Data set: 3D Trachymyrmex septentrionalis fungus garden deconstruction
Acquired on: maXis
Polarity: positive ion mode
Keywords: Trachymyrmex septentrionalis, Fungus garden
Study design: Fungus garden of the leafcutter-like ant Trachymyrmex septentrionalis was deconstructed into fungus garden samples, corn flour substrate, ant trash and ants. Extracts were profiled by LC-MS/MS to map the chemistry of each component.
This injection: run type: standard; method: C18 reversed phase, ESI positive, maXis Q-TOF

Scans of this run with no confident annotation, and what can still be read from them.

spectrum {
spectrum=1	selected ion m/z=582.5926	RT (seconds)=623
131.0859   0.024
217.0410   0.024
281.2936   0.193
282.2793   1.000 C18H36NO+
283.2844   0.163
284.2828   0.027
284.3387   0.030
296.3373   0.032
299.3058   0.324 C18H39N2O+
300.3242   0.240
301.3276   0.038
324.3495   0.026
326.3457   0.019
338.3854   0.019
533.3011   0.026
537.5267   0.080
539.3168   0.019
562.6326   0.025
579.5928   0.019
579.6609   0.021
579.6966   0.018
580.6424   0.091
}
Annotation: [M+NH4]+ of C36H72N2O2; a weak lead is N-[2-(hexadecanoylamino)ethyl]octadecanamide, CCCCCCCCCCCCCCCCCC(=O)NCCNC(=O)CCCCCCCCCCCCCCC or something close to it. This scan alone may not settle the call.
Possible structures for C36H72N2O2 [M+NH4]+ (probability): N-[2-(hexadecanoylamino)ethyl]octadecanamide, CCCCCCCCCCCCCCCCCC(=O)NCCNC(=O)CCCCCCCCCCCCCCC 0.67; not listed 0.33

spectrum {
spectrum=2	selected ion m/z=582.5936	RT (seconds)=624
254.2453   0.037
271.2918   0.027
281.2943   0.314 C18H37N2+
282.2794   1.000 C18H36NO+
283.2815   0.219
284.2838   0.048
284.3298   0.024
296.3331   0.032
299.3052   0.426 C18H39N2O+
300.3252   0.230 C19H42NO+
301.3263   0.075
326.3383   0.028
332.9017   0.024
338.3888   0.029
356.3922   0.025
519.4804   0.027
537.5358   0.081 C34H69N2O2+
538.5220   0.025
579.6161   0.070
579.6643   0.042
580.5923   0.029
580.6352   0.065
}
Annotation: Tentative composition C36H76N3O2+.
Possible structures for C36H72N2O2 [M+NH4]+ (probability): N-[2-(hexadecanoylamino)ethyl]octadecanamide, CCCCCCCCCCCCCCCCCC(=O)NCCNC(=O)CCCCCCCCCCCCCCC 0.48; not listed 0.52

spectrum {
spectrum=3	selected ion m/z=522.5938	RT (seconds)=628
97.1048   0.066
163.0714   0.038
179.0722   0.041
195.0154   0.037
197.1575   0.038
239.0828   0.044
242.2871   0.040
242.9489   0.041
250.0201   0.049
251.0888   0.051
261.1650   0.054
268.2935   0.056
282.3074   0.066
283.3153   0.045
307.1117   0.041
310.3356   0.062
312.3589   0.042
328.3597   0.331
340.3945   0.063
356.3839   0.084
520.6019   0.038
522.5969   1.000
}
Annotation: Tentative composition C36H76N+. This scan alone may not settle the call.

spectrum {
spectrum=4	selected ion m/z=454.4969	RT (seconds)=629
121.1078   0.050
172.1123   0.044
241.0773   0.045
282.3159   0.351 C19H40N+
283.3188   0.078
284.3310   0.442 C19H42N+
284.9969   0.051
285.1073   0.046
300.3252   1.000 C19H42NO+
301.3268   0.157
398.4352   0.050 C26H56NO+
405.0177   0.042
}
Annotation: Likely formula C30H64NO ([M]+, ion C30H64NO+).

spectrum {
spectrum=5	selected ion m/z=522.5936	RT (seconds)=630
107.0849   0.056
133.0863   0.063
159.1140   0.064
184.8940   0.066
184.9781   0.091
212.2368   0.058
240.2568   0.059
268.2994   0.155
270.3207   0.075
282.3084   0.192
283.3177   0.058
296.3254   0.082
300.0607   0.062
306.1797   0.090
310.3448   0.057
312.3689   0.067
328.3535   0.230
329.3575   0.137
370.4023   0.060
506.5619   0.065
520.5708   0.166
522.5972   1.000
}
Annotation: Tentative composition C36H76N+. This scan alone may not settle the call.

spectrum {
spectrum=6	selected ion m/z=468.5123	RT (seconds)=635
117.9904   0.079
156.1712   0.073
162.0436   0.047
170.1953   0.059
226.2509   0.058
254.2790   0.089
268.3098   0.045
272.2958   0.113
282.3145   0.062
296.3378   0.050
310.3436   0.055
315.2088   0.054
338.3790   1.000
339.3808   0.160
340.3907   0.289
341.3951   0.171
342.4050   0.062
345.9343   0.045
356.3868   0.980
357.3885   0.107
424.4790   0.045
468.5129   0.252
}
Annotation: Tentative composition C31H66NO+.

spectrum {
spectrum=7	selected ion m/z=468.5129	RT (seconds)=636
107.0845   0.059
114.1311   0.136
169.0460   0.066
203.0242   0.049
212.2371   0.052 C14H30N+
216.9216   0.051
230.2503   0.050 C14H32NO+
254.2825   0.100
272.2911   0.123
281.0786   0.056
300.3192   0.054
324.3680   0.075
338.3786   0.950 C23H48N+
339.3489   0.081
339.3808   0.312
340.3933   0.626 C23H50N+
341.3927   0.090
356.3898   1.000 C23H50NO+
357.3420   0.068
357.3890   0.072
412.4468   0.060
468.5130   0.194 C31H66NO+ (precursor)
}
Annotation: Tentative composition C31H66NO+.

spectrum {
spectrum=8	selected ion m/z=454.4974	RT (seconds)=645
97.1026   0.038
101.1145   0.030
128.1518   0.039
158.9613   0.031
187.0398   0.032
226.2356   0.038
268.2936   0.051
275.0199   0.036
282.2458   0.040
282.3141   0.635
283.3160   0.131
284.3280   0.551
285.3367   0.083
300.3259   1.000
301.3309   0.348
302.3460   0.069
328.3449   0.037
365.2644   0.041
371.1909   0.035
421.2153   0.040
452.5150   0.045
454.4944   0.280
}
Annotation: Tentative composition C30H64NO+. This scan alone may not settle the call.

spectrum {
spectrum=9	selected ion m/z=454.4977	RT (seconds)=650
135.0712   0.049
151.1098   0.036
156.1731   0.062
181.0912   0.062
212.2291   0.060
213.2392   0.051
216.2315   0.036
217.2447   0.048
254.2838   0.062 C17H36N+
268.3101   0.037
282.3169   0.913 C19H40N+
283.3195   0.145
284.3319   0.399 C19H42N+
285.3397   0.081
297.1288   0.041
300.2552   0.041
300.3287   1.000 C19H42NO+
301.3306   0.351
328.3493   0.039
454.5017   0.217 C30H64NO+ (precursor)
}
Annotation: Tentative composition C30H64NO+. This scan alone may not settle the call.

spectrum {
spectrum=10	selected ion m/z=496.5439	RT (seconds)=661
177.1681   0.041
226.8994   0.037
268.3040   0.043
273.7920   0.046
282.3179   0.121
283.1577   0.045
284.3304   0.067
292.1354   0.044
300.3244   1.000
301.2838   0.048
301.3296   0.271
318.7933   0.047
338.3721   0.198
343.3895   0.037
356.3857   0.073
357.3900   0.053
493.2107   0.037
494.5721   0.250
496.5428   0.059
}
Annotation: Composition C33H70NO+; not identified further. This scan alone may not settle the call.

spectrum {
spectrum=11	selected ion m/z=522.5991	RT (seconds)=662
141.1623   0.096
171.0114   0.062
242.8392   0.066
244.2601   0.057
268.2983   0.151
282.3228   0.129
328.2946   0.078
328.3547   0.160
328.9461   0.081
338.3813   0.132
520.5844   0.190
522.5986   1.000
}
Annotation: Tentative composition C36H76N+. This scan alone may not settle the call.

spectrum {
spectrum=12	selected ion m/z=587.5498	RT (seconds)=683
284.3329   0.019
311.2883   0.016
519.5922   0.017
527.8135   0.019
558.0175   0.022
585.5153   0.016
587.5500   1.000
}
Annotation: Composition C36H72N2NaO2+; not identified further. This ion alone may not settle the call.

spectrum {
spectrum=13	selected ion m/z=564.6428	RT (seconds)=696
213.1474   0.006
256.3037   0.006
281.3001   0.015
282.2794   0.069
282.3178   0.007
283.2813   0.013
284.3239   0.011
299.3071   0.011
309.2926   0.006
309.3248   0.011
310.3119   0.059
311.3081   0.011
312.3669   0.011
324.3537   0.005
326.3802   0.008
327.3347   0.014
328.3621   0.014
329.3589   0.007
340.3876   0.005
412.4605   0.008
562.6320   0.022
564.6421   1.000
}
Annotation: Tentative composition C39H82N+. This scan alone may not settle the call.

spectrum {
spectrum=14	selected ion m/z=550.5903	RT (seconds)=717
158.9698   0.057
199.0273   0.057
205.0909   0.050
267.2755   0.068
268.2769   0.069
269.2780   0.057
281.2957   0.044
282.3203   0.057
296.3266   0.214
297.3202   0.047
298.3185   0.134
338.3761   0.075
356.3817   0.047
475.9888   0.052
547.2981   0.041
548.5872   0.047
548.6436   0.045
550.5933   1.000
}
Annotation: Tentative composition C37H76NO+. This scan alone may not settle the call.

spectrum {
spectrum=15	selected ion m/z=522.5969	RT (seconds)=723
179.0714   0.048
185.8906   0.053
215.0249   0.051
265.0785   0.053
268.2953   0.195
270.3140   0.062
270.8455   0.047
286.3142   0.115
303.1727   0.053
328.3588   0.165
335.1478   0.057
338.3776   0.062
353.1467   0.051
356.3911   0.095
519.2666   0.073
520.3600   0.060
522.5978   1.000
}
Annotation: Tentative composition C36H76N+.

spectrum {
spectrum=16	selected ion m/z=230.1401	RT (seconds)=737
107.0614   0.197 C6H7N2+
121.0789   0.028
124.0878   0.327 C6H10N3+
125.0947   0.037
131.0673   0.024
132.0468   0.025
148.0881   0.386 C8H10N3+
149.0793   0.207
150.0857   0.028
155.9728   0.025
157.0708   0.026
172.0874   0.123 C10H10N3+
174.0737   0.026
187.0577   0.024
187.0980   0.027 C10H11N4+
189.0574   0.022
189.1161   0.229
190.1178   0.035
205.1135   0.024
213.1113   0.069
214.0961   0.023
230.1417   1.000 C12H16N5+ (precursor)
}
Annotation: Tentative composition C12H16N5+. This spectrum alone may not be enough to confirm it.

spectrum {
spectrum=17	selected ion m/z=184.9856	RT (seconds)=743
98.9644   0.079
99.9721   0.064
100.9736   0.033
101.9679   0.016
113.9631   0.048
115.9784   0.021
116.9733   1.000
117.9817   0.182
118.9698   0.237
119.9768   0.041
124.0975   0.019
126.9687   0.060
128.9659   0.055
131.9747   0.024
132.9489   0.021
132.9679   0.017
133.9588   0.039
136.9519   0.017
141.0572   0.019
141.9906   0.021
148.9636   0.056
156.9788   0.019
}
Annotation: Likely inorganic or metal-containing ion.

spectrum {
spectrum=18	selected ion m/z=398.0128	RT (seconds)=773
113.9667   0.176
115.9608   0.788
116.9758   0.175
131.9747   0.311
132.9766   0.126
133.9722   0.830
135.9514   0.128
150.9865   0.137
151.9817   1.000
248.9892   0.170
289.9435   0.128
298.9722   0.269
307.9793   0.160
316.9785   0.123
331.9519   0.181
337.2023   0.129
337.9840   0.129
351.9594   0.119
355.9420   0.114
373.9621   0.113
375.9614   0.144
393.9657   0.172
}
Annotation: Likely inorganic or metal-containing ion.
